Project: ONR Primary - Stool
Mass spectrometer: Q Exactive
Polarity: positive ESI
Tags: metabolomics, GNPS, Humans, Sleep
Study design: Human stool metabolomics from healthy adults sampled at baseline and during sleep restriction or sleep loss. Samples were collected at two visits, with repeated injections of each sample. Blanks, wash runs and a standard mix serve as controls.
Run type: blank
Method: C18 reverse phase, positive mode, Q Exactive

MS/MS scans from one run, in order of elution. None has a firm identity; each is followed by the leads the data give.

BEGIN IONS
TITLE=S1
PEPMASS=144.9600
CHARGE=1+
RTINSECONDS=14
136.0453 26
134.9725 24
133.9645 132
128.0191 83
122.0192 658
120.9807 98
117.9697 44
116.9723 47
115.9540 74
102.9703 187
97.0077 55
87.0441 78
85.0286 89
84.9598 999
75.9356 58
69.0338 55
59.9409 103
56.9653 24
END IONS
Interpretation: Reads as inorganic or metal-containing ion.

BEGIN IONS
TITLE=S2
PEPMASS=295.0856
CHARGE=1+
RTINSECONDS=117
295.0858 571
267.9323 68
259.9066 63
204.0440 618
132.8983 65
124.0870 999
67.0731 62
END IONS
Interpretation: Tentative formulas, best first: C12H15N4O3S+ 0.67. If right, neutral C12H14N4O3S, [M+H]+. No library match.

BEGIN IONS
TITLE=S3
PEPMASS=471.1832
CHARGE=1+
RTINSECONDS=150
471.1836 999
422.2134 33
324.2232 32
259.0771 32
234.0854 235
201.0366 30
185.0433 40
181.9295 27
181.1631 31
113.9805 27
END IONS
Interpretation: Likely formula C20H32O11 ([M+Na]+, ion C20H32NaO11+). This scan alone may not settle the call.
Chance of each structure for C20H32O11 [M+Na]+: 0.17 COc1cc(CCCO)cc(OC)c1OC(CO)COC1OC(CO)C(O)C(O)C1O (in silico); 0.11 COc1cc(OC(CO)COC2OC(CO)C(O)C(O)C2O)c(OC)cc1CCCO; 0.72 none of these

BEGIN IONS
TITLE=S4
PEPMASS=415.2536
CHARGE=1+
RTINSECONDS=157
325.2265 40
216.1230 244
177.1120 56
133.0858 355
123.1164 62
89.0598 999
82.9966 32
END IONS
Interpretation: [M+H]+ of C18H38O10, probably Nonaethylene glycol, OCCOCCOCCOCCOCCOCCOCCOCCOCCO.
Chance of each structure for C18H38O10 [M+H]+: 0.72 Nonaethylene glycol, OCCOCCOCCOCCOCCOCCOCCOCCOCCO; 0.28 none of these

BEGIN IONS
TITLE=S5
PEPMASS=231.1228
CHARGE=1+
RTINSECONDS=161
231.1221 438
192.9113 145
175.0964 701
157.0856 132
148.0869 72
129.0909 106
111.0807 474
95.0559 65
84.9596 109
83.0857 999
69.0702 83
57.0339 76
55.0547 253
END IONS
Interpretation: Likely formula C11H18O5 ([M+H]+, ion C11H19O5+).
Chance of each structure for C11H18O5 [M+H]+: 0.29 8-(oxiran-2-ylmethoxy)-8-oxooctanoic acid, O=C(O)CCCCCCC(=O)OCC1CO1; 0.71 none of these

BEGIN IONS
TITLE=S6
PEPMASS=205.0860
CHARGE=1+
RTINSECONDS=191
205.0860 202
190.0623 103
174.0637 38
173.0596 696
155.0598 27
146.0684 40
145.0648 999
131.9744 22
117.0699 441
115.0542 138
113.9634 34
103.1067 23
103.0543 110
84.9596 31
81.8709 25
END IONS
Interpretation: Losses from the precursor: CH4O to 173.0596, C2H4O2 to 145.0648. Likely formula C12H12O3 ([M+H]+, ion C12H13O3+). Class: Naphthalenes.

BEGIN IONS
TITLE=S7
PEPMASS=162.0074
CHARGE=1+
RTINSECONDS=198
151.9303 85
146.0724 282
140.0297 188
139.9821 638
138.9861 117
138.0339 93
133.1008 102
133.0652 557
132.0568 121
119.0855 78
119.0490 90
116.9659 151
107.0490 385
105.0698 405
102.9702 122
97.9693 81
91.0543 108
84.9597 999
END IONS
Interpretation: Reads as inorganic or metal-containing ion. This scan alone may not settle the call.

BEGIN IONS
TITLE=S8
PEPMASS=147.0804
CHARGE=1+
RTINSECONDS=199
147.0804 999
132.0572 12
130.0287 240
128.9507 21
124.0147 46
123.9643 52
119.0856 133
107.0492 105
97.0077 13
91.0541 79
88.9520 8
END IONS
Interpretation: Losses from the precursor: CO to 119.0856. Ion formula C10H11O+; adduct and structure open.

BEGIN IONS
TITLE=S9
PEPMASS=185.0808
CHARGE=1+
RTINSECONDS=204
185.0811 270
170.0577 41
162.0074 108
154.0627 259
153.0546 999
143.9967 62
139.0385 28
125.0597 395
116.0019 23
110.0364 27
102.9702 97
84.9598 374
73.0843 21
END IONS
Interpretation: Losses from the precursor: CH4O to 153.0546, C2H4O2 to 125.0597. [M+H]+ of C9H12O4; probably 3,4,5-Trimethoxyphenol, COc1cc(O)cc(OC)c1OC or a near isomer. Class: Phenols.
Chance of each structure for C9H12O4 [M+H]+: 0.27 3,4,5-Trimethoxyphenol, COc1cc(O)cc(OC)c1OC; 0.06 2,3,5-trimethoxyphenol, COc1cc(O)c(OC)c(OC)c1; 0.06 2,4,5-trimethoxyphenol, COc1cc(OC)c(OC)cc1O; 0.05 2,4,6-Trimethoxyphenol, COc1cc(OC)c(O)c(OC)c1; 0.56 none of these

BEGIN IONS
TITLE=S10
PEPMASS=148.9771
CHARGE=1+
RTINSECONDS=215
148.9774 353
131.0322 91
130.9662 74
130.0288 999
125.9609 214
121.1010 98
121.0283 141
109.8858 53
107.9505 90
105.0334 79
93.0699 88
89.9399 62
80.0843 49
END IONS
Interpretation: Reads as inorganic or metal-containing ion.

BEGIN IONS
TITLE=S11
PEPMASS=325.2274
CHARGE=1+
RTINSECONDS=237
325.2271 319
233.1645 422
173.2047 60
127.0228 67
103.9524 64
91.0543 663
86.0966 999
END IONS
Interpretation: [M]+ of C21H29N2O, probably Denatonium, CC[N+](CC)(CC(=O)Nc1c(C)cccc1C)Cc1ccccc1. Class: Carboxylic acids and derivatives.
Chance of each structure for C21H29N2O [M]+: 0.90 Denatonium, CC[N+](CC)(CC(=O)Nc1c(C)cccc1C)Cc1ccccc1; 0.10 none of these

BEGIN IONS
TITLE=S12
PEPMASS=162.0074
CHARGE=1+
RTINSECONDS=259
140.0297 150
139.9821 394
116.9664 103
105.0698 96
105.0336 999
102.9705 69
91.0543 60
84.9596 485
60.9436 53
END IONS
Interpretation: No confident formula. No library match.

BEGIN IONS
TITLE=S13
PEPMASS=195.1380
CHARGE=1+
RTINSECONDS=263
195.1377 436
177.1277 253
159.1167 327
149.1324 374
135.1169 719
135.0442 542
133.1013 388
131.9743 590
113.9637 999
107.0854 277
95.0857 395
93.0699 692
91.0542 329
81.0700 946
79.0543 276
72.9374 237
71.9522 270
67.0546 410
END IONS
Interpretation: Losses from the precursor: H2O to 177.1277, 2 H2O to 159.1167, CH2O2 to 149.1324, C2H4O2 to 135.1169. Likely formula C12H18O2 ([M+H]+, ion C12H19O2+). Class: Lactones.

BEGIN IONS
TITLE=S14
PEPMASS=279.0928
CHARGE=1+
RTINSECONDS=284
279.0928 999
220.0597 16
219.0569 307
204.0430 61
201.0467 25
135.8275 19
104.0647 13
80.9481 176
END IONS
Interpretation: Best ion formula, uncertain: C18H16OP+.

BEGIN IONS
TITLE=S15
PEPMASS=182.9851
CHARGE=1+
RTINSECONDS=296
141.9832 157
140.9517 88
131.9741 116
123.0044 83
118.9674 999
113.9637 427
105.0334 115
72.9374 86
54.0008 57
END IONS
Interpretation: Reads as inorganic or metal-containing ion.
